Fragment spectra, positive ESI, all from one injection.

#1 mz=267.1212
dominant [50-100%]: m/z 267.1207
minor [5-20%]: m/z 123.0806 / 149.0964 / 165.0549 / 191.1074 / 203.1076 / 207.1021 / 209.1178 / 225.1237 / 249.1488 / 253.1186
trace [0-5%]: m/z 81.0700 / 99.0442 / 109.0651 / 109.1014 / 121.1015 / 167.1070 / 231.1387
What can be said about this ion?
Ion C12H20NaO5+, likely [M+Na]+ of C12H20O5; structure open. A better scan would help confirm this. Eluted at 3.3 min.
Annotated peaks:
- 81.0700 = C6H9+
- 99.0442 = C5H7O2+
- 109.0651 = C7H9O+
- 109.1014 = C8H13+
- 121.1015 = C9H13+
- 123.0806 = C8H11O+
- 149.0964 = C10H13O+
- 165.0549 = C9H9O3+
- 167.1070 = C10H15O2+
- 191.1074 = C12H15O2+ loss of H5NaO3
- 207.1021 = C12H15O3+ loss of H5NaO2
- 209.1178 = C12H17O3+ loss of H3NaO2
- 267.1207 = precursor

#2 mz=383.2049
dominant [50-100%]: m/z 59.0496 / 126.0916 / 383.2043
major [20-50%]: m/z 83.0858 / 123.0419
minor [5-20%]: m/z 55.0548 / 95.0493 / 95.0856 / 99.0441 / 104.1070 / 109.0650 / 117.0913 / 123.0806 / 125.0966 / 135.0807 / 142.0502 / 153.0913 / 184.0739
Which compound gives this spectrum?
Tentative composition C18H32NaO7+. The call may need more than this one scan. Eluted at 3.4 min.
Ranked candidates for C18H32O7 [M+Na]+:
- Tributyl citrate, CCCCOC(=O)CC(O)(CC(=O)OCCCC)C(=O)OCCCC, p=0.43
- other, p=0.57
Annotated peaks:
- 55.0548 = C4H7+
- 59.0496 = C3H7O+
- 83.0858 = C6H11+
- 95.0493 = C6H7O+
- 95.0856 = C7H11+
- 99.0441 = C5H7O2+
- 109.0650 = C7H9O+
- 117.0913 = C6H13O2+
- 123.0419 = C5H8NaO2+
- 123.0806 = C8H11O+
- 125.0966 = C8H13O+
- 135.0807 = C9H11O+
- 153.0913 = C9H13O2+
- 184.0739 = C9H12O4+•
- 383.2043 = precursor

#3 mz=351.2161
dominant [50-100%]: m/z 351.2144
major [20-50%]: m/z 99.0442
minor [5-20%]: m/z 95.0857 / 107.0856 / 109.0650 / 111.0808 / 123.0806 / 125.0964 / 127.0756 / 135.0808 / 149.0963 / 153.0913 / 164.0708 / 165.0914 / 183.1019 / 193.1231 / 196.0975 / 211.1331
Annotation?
Formula candidates: C20H31O5+ 0.82. Assuming C20H31O5+: main product ions: 211.1331 C12H19O3+, 193.1231 C12H17O2+, 183.1019 C10H15O3+, 165.0914 C10H13O2+, 153.0913 C9H13O2+, 149.0963 C10H13O+, 135.0808 C9H11O+, 127.0756 C7H11O2+, 125.0964 C8H13O+, 123.0806 C8H11O+, 111.0808 C7H11O+, 109.0650 C7H9O+, 107.0856 C8H11+, 99.0442 C5H7O2+, 95.0857 C7H11+. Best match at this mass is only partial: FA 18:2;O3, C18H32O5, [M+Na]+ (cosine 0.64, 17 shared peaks). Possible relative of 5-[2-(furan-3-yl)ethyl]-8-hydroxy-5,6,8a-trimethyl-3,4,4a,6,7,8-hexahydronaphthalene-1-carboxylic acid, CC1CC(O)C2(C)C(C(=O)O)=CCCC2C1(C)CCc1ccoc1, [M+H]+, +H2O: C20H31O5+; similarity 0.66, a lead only. Eluted at 3.5 min.

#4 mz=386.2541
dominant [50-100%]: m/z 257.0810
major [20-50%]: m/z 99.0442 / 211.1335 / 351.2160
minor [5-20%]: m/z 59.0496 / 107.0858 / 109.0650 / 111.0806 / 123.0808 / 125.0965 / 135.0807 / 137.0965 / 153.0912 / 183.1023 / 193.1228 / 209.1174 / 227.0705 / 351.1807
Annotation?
Tentative composition C20H36NO6+. Eluted at 3.5 min.
Annotated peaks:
- 59.0496 = C3H7O+
- 99.0442 = C5H7O2+
- 107.0858 = C8H11+
- 109.0650 = C7H9O+
- 111.0806 = C7H11O+
- 123.0808 = C8H11O+
- 125.0965 = C8H13O+
- 135.0807 = C9H11O+
- 137.0965 = C9H13O+
- 153.0912 = C9H13O2+
- 183.1023 = C10H15O3+
- 193.1228 = C12H17O2+
- 209.1174 = C12H17O3+
- 211.1335 = C12H19O3+
- 351.2160 = C20H31O5+ loss of H2O + NH3

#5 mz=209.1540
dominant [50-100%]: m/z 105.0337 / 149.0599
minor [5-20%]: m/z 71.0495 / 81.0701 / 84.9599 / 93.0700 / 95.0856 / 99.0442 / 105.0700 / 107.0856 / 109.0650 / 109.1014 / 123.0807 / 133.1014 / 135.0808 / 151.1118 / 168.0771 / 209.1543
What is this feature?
Ion C13H21O2+, likely [M+H]+ of C13H20O2; structure open. Some main peaks are unassigned, so the spectrum may be mixed. Eluted at 3.5 min.

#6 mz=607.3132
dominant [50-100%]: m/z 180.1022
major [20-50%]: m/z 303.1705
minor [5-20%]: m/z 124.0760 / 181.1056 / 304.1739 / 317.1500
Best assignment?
Tentative composition C33H43N4O7+. Class: Tetrapyrroles and derivatives. Eluted at 3.6 min.
Annotated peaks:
- 124.0760 = C7H10NO+
- 180.1022 = C10H14NO2+
- 303.1705 = C17H23N2O3+
- 317.1500 = C17H21N2O4+

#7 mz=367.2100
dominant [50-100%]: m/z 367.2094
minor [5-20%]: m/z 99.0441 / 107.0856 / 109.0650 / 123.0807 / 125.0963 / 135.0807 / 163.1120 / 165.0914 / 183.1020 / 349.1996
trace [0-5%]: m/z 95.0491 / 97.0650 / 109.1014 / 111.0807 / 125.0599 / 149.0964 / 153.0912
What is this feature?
Precursor loses H2O to 349.1996. Small ions: 165.0914 C10H13O2+, 163.1120 C11H15O+, 149.0964 C10H13O+, 135.0807 C9H11O+, 125.0963 C8H13O+, 125.0599 C7H9O2+, 123.0807 C8H11O+, 111.0807 C7H11O+, 109.1014 C8H13+, 109.0650 C7H9O+, 107.0856 C8H11+, 99.0441 C5H7O2+, 97.0650 C6H9O+, 95.0491 C6H7O+. Formula candidates: C18H32NaO6+ 0.45. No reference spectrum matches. Eluted at 3.6 min.

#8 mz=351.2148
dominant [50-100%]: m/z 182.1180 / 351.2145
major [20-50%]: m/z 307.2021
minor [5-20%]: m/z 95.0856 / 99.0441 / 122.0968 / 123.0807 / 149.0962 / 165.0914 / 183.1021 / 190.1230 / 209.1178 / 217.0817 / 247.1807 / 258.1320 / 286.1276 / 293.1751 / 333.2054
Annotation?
Tentative composition C18H32NaO5+. A better scan would help confirm this. Some main peaks are unassigned, so the spectrum may be mixed. Eluted at 3.7 min.

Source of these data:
Sample origin: Homo sapiens
Instrument: Q Exactive
Study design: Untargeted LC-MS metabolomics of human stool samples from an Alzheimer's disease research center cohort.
Material: stool
Dataset: U19 Stanford ADRC Samples
